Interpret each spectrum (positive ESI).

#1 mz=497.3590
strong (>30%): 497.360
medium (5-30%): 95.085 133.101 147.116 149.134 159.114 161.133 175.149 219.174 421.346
Fragments with one fitting formula: 147.116 C11H15+, 133.101 C10H13+, 95.085 C7H11+. Eluted at 6.4 min.

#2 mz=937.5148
strong (>30%): 109.027 [C6H5O2+] 169.049 [C8H9O4+] 331.103 [C14H19O9+]
medium (5-30%): 110.030 127.038 139.039 [C7H7O3+] 170.053 271.082 439.360 440.359
Ion formula C49H77O17+; adduct and structure open. A better scan would help confirm this. Confidence 0.97. Eluted at 6.6 min.

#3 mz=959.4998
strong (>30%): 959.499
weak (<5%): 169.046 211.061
Ion formula C49H76NaO17+; adduct and structure open. Another ion of the same compound would help confirm this. Eluted at 6.6 min.

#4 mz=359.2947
strong (>30%): 95.085 [C7H11+] 107.084 [C8H11+] 109.101 [C8H13+] 121.101 [C9H13+] 135.116 [C10H15+] 149.132 [C11H17+] 163.148 [C12H19+] 359.292 [C24H39O2+ precursor]
medium (5-30%): 93.069 [C7H9+] 177.165
Tentatively Lithocholic acid, CC(CCC(=O)O)C1CCC2C3CCC4CC(O)CCC4(C)C3CCC12C (C24H40O3, [M+H-H2O]+). Confidence 0.60. Eluted at 6.9 min.
Ranked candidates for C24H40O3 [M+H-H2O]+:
Lithocholic acid, CC(CCC(=O)O)C1CCC2C3CCC4CC(O)CCC4(C)C3CCC12C (0.60)
CC(CCC(=O)O)C1CCC2C3CCC4CCCC(O)C4(C)C3CCC12C (0.04)
7alpha-Hydroxy-5beta-cholan-24-oic Acid, CC(CCC(=O)O)C1CCC2C3C(O)CC4CCCCC4(C)C3CCC12C (0.03)
other (0.33)

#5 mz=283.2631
strong (>30%): 83.085 [C6H11+] 93.069 [C7H9+] 95.085 [C7H11+] 97.064 [C6H9O+] 97.100 [C7H13+] 107.085 [C8H11+] 109.100 121.101 [C9H13+] 135.117 [C10H15+] 149.131
Likely formula C18H34O2 ([M+H]+, ion C18H35O2+). Confidence 0.86. Eluted at 7.1 min.

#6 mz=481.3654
strong (>30%): 149.132 [C11H17+] 163.147 [C12H19+] 203.180 [C15H23+] 215.179 [C16H23+] 423.362 [C30H47O+ (loss of H3NaO2)] 481.365 [C30H50NaO3+ precursor]
medium (5-30%): 175.148 [C13H19+] 189.163 [C14H21+] 221.191 229.195 [C17H25+]
Likely formula C30H50O3 ([M+Na]+, ion C30H50NaO3+). Confidence 0.86. Eluted at 7.3 min.

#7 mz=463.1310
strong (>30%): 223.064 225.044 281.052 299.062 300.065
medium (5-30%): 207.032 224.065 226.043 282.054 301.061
Unknown. Eluted at 7.7 min.

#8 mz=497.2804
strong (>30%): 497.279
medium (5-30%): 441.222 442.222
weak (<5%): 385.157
Ion formula C28H43NaO4P+; adduct and structure open. Another ion of the same compound would help confirm this. Eluted at 8.2 min.

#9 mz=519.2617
strong (>30%): 519.261 [C32H36N2NaO3+ precursor]
medium (5-30%): 251.052 307.109 [C21H16NaO+] 363.175 [C27H23O+]
weak (<5%): 364.180
Ion formula probably C32H36N2NaO3+. Another ion of the same compound would help confirm this. Confidence 0.70. Eluted at 8.2 min.

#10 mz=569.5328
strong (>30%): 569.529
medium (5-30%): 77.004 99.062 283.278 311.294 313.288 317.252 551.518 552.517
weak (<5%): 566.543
Likely inorganic or metal-containing ion. A better scan would help confirm this. Confidence 0.78. Eluted at 8.4 min.

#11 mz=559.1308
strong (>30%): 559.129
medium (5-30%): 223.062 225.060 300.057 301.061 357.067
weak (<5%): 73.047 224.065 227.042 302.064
Likely siloxane background ion. A better scan would help confirm this. Confidence 0.93. Eluted at 8.4 min.

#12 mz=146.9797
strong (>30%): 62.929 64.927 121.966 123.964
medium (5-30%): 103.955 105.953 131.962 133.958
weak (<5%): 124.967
Likely inorganic or metal-containing ion. Confidence 0.80. Eluted at 8.4 min.

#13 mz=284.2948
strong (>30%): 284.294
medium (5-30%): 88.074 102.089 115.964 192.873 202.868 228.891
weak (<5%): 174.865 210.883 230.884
Likely formula C18H37NO ([M+H]+, ion C18H38NO+). Eluted at 8.5 min.

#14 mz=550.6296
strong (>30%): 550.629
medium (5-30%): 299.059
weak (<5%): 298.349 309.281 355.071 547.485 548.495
Likely siloxane background ion. Confidence 0.95. Eluted at 8.7 min.

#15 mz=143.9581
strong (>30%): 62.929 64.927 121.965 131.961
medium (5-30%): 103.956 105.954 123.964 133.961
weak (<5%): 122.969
Likely inorganic or metal-containing ion. Confidence 0.80. Eluted at 8.9 min.

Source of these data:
Organism or sample type: Acinonyx jubatus
Acquired on: maXis
Data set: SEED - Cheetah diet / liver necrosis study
